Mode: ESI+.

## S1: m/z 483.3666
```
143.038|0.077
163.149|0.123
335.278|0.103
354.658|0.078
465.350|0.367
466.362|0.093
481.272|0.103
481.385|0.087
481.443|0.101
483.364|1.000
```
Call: Fragments with one fitting formula: 163.149 C12H19+. Formula: undetermined. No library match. tR 727 s.

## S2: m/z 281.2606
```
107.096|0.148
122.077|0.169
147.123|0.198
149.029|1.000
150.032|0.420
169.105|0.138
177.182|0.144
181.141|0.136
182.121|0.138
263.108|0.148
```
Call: Formula: undetermined. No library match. tR 732 s.

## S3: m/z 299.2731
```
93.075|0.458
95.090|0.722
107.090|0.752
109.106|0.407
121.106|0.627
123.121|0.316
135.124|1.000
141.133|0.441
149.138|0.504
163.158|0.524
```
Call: Formula: undetermined. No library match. tR 736 s.

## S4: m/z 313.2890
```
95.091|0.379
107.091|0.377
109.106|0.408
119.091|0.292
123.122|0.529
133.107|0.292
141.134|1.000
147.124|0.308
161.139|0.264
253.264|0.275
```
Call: Formula: undetermined. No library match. tR 736 s.

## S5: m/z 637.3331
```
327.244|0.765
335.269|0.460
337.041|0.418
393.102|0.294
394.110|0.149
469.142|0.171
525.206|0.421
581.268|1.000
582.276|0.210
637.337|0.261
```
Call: Precursor loses C4H8 to 581.268. Formula: undetermined. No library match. tR 739 s.

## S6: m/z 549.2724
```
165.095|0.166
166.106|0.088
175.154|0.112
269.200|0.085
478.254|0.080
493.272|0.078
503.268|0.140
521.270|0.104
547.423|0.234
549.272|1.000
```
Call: Precursor loses CH2O2 to 503.268. Formula: undetermined. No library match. tR 755 s.

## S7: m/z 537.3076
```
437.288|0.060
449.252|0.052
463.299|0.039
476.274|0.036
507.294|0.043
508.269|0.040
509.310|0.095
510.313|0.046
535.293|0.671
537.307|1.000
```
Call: Precursor loses CO to 509.310. Formula candidates: C30H41N4O5+ (89% of fragment height). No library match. tR 756 s.

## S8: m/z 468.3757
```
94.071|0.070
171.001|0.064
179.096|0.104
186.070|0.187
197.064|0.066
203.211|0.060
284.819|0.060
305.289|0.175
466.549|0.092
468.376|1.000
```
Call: Formula: undetermined. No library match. tR 785 s.

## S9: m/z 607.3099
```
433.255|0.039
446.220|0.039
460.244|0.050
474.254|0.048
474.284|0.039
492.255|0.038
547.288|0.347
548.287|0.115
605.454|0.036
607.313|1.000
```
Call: Precursor loses C2H4O2 to 547.288. Formula: undetermined. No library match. tR 791 s.

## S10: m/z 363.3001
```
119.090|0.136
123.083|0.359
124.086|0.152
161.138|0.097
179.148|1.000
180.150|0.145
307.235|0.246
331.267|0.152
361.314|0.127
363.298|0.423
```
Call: Precursor loses C4H8 to 307.235. Fragments with one fitting formula: 161.138 C6H17N4O+. Formula: undetermined. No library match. tR 795 s.

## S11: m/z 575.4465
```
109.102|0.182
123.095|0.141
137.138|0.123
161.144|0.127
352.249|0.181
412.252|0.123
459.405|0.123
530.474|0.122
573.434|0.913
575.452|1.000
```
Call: Fragments with one fitting formula: 109.102 C8H13+. Formula: undetermined. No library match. tR 799 s.

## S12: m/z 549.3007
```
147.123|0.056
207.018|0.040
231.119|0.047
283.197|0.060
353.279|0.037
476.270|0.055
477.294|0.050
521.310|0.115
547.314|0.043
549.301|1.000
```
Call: Fragments with one fitting formula: 147.123 C5H15N4O+. Formula: undetermined. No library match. tR 803 s.

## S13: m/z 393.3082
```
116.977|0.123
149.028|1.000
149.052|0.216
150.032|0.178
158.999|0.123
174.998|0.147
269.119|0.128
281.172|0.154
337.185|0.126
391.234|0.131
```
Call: Formula: undetermined. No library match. tR 805 s.

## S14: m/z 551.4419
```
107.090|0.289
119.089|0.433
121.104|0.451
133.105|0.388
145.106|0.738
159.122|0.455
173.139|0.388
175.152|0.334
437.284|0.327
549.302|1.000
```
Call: Ion formula probably C32H59N2O5+. Much of the strong signal is not assigned to this ion. tR 808 s.

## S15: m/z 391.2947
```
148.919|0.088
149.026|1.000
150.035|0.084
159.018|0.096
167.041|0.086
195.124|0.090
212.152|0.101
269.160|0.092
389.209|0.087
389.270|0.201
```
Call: Formula candidates: C23H39N2O3+ (33% of fragment height). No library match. tR 815 s.

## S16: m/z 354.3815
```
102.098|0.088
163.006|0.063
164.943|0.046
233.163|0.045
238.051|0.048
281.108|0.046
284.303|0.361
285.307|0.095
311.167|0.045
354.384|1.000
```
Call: Formula: undetermined. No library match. tR 832 s.

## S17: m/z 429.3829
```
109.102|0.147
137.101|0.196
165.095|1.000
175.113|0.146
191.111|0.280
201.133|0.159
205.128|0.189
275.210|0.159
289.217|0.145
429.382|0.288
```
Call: Fragments with one fitting formula: 109.102 C8H13+. Formula: undetermined. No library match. tR 857 s.

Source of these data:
Listed for the study as a whole: Homo sapiens, Rattus norvegicus
MS platform: maXis
Preparation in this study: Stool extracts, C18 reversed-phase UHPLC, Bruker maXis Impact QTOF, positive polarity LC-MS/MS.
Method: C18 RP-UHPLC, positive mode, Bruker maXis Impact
Material: stool
Project: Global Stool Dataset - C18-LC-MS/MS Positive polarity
